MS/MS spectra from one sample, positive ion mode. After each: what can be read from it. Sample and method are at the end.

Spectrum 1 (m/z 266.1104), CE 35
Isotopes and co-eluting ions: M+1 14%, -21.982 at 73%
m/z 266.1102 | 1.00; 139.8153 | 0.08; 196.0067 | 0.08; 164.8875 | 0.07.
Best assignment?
Composition C10H17N3NaO4+; not identified further. This ion alone may not settle the call. Observed at 4.8 min.

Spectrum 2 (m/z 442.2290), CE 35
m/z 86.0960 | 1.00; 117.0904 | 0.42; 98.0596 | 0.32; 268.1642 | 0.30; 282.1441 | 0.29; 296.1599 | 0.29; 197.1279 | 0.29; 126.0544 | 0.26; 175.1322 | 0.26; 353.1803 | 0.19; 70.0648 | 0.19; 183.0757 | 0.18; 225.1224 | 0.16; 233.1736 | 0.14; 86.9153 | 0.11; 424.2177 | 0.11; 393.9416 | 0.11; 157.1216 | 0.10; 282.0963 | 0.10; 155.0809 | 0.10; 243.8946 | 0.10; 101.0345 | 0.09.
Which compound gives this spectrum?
No formula scored well. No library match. The spectrum may be mixed. Observed at 4.9 min.

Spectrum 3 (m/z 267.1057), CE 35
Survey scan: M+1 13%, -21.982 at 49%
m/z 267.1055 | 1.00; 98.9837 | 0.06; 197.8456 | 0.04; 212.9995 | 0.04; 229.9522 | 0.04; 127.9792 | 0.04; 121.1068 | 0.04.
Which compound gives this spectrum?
Composition C9H16N4NaO4+; not identified further. This ion alone may not settle the call. Observed at 4.9 min.

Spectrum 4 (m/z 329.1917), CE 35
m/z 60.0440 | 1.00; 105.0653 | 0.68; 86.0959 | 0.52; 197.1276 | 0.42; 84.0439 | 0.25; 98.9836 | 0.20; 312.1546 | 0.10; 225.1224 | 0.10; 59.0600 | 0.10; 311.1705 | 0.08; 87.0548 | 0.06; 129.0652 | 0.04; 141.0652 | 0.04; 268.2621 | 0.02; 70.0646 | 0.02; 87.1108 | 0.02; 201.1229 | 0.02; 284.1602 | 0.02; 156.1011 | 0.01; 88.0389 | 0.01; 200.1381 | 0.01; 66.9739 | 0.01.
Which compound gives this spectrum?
No formula scored well. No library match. The spectrum may be mixed. Observed at 4.8 min.

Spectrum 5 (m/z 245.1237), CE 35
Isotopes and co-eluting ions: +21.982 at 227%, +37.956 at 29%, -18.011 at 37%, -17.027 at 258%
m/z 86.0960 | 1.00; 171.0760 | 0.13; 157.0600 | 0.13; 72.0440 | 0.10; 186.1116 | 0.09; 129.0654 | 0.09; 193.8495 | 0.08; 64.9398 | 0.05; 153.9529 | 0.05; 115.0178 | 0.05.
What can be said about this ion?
Ion C9H17N4O4+, likely [M+H]+ of C9H16N4O4; structure open. Likely class: Carboxylic acids and derivatives. Estimated probability 0.84. Observed at 4.9 min.
Peak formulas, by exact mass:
m/z 72.0440 C3H6NO+
m/z 86.0960 C5H12N+
m/z 129.0654 C5H9N2O2+
m/z 157.0600 C6H9N2O3+ (C3H8N2O lost)
m/z 171.0760 C7H11N2O3+ (C2H6N2O lost)

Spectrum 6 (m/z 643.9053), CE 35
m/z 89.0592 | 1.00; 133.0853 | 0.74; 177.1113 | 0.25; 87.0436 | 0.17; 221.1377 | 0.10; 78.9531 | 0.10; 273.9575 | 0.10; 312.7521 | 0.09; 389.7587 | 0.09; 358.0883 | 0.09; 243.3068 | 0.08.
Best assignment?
No formula scored well. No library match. The spectrum may be mixed. Observed at 4.9 min.

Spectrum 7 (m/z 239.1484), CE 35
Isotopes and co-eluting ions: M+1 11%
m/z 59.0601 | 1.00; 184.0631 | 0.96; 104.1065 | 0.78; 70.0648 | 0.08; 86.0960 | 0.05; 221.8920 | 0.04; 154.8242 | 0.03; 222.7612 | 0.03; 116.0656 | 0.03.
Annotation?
Tentative composition C10H23O6+. May be an in-source fragment. Much of the strong signal is not assigned to this ion. Observed at 4.9 min.

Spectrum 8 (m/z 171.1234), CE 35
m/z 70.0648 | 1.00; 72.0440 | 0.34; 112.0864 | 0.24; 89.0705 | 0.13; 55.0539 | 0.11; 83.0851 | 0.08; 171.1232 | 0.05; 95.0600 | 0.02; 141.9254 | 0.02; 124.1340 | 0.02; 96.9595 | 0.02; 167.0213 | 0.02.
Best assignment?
Ion C7H15N4O+, likely [M+H]+ of C7H14N4O; structure open. Estimated probability 0.76. The spectrum may be mixed. Observed at 4.9 min.
Peak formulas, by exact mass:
m/z 55.0539 C4H7+
m/z 70.0648 C4H8N+
m/z 72.0440 C3H6NO+ (C4H9N3 lost)
m/z 89.0705 C3H9N2O+ (C4H6N2 lost)
m/z 112.0864 C5H10N3+ (C2H5NO lost)
m/z 171.1232 C7H15N4O+ precursor
Chance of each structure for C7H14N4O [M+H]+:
CC(=O)NC1CCCN1C(=N)N (in silico), p=0.14
CC(=O)NCCC1CN=C(N)N1, p=0.06
CNC(=O)C1CCCN1C(=N)N (in silico), p=0.03
N=C(N)N1CCCC1CC(N)=O (in silico), p=0.03
none of these, p=0.74

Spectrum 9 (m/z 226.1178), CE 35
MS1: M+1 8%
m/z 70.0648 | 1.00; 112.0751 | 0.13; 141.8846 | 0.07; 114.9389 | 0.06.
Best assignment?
Ion C10H16N3O3+, likely [M+H]+ of C10H15N3O3; structure open. Estimated probability 0.71. Observed at 4.8 min.
Peak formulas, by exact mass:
m/z 70.0648 C4H8N+
m/z 112.0751 C6H10NO+

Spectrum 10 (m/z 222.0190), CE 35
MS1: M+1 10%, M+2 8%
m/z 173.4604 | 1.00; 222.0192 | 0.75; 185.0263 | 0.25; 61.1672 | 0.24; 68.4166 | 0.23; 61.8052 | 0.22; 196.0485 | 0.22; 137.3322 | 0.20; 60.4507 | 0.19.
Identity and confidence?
Composition C5H13KNO4S+; not identified further. This ion alone may not settle the call. Much of the strong signal is not assigned to this ion. Observed at 4.9 min.

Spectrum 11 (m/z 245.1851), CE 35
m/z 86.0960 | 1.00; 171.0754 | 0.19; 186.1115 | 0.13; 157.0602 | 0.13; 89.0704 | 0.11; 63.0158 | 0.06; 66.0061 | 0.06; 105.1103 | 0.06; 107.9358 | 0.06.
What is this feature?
Tentative composition C12H25N2O3+. Likely class: Carboxylic acids and derivatives. Estimated probability 0.73. The spectrum may be mixed. Observed at 4.9 min.
Peak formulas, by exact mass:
m/z 86.0960 C5H12N+
m/z 89.0704 C3H9N2O+
m/z 186.1115 C9H16NO3+ (C3H9N lost)

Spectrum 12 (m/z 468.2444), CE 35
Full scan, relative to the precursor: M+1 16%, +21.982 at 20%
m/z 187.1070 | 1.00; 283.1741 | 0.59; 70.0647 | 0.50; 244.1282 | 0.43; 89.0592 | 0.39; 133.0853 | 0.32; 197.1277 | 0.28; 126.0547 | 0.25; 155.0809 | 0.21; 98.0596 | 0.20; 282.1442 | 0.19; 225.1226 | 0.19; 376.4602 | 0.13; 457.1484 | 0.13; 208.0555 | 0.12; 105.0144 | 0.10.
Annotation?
Tentative composition C21H34N5O7+. Estimated probability 0.51. Observed at 4.8 min.
Peak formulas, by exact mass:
m/z 70.0647 C4H8N+
m/z 89.0592 C4H9O2+
m/z 98.0596 C5H8NO+
m/z 126.0547 C6H8NO2+
m/z 133.0853 C6H13O3+
m/z 155.0809 C7H11N2O2+
m/z 187.1070 C8H15N2O3+
m/z 197.1277 C10H17N2O2+
m/z 208.0555 C5H10N3O6+
m/z 225.1226 C11H17N2O3+
m/z 244.1282 C10H18N3O4+
m/z 282.1442 C13H20N3O4+
m/z 283.1741 C12H27O7+

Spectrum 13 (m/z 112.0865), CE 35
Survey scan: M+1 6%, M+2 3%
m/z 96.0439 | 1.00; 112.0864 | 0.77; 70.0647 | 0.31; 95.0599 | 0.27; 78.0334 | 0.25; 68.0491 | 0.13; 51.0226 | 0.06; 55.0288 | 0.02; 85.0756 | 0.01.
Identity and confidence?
Ion C5H10N3+, likely [M+H]+ of C5H9N3; structure open. Observed at 4.8 min.

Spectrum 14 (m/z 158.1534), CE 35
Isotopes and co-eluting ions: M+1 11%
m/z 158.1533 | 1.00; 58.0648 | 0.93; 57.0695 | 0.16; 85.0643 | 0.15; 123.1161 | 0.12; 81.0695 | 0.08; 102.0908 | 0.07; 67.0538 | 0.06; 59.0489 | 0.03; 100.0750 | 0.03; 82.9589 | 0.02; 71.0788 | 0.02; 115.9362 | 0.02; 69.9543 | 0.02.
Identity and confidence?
Likely 2,2,6,6-Tetramethyl-4-piperidinol, CC1(C)CC(O)CC(C)(C)N1 (C9H19NO, [M+H]+). Estimated probability 0.76. Observed at 4.9 min.
Peak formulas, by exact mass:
m/z 57.0695 C4H9+
m/z 58.0648 C3H8N+
m/z 67.0538 C5H7+ (C4H13NO lost)
m/z 81.0695 C6H9+ (C3H11NO lost)
m/z 85.0643 C5H9O+ (C4H11N lost)
m/z 102.0908 C5H12NO+ (C4H8 lost)
m/z 123.1161 C9H15+ (H2O + NH3 lost)
m/z 158.1533 C9H20NO+ precursor
Chance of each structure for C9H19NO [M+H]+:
2,2,6,6-Tetramethyl-4-piperidinol, CC1(C)CC(O)CC(C)(C)N1, p=0.76
none of these, p=0.24

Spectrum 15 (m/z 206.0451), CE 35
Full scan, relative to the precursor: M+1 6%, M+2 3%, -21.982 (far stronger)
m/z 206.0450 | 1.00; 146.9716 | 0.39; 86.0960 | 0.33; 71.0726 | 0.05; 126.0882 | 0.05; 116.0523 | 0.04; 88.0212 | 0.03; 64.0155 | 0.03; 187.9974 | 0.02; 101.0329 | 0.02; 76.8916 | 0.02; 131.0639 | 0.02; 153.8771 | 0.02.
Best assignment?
Likely choline sulfate, C[N+](C)(C)CCOS(=O)(=O)[O-] (C5H13NO4S, [M+Na]+). Likely class: Organic sulfuric acids and derivatives. Estimated probability 0.78. Observed at 4.9 min.
Peak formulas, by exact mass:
m/z 86.0960 C5H12N+
m/z 88.0212 C3H6NS+
m/z 126.0882 C5H13NNaO+ (SO3 lost)
m/z 146.9716 C2H4NaO4S+ (C3H9N lost)
m/z 206.0450 C5H13NNaO4S+ precursor
Chance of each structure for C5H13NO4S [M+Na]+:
choline sulfate, C[N+](C)(C)CCOS(=O)(=O)[O-], p=0.78
none of these, p=0.22

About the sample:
Source: Homo sapiens
MS platform: Obitrap ID-X Tribrid
Study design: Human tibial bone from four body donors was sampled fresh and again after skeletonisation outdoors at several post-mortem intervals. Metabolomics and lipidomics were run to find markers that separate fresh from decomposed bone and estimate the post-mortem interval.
Decomposition stage: Skeletonised
Clinical group: deceased body donor
Material: tibial bone
Time: 790 days post-mortem
Method: HILIC, positive ESI, metabolomics
Project: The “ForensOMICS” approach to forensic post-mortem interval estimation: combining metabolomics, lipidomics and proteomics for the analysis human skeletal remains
